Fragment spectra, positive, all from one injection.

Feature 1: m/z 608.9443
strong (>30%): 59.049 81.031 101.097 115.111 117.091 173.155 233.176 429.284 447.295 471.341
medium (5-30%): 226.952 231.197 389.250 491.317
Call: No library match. Formula: undetermined. By mass alone: 117.091 C6H13O2+, 59.049 C3H7O+. Retention time: 2330 s.

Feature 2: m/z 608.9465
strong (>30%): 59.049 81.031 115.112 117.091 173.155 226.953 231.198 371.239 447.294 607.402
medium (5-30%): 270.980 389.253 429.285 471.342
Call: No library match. Formula: undetermined. By mass alone: 173.155 C10H21O2+, 117.091 C6H13O2+, 115.112 C7H15O+, 59.049 C3H7O+. Retention time: 2332 s.

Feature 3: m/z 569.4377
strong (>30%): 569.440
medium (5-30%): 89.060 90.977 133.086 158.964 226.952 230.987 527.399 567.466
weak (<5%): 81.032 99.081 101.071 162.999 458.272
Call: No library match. Formula: undetermined. By mass alone: 133.086 C6H13O3+, 101.071 C4H9N2O+, 99.081 C6H11O+, 89.060 C4H9O2+. Retention time: 2334 s.

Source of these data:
Sample origin: Streptomyces
Instrument: maXis
Study design: Paired omics dataset of Pseudomonas, Streptomyces and Nocardia strains grown in different media, with medium controls and blanks. Metabolites were profiled by LC-MS for molecular networking.
Preparation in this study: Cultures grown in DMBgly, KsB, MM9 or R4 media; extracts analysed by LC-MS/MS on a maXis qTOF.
Strain: DH12
Medium: R4
Dataset: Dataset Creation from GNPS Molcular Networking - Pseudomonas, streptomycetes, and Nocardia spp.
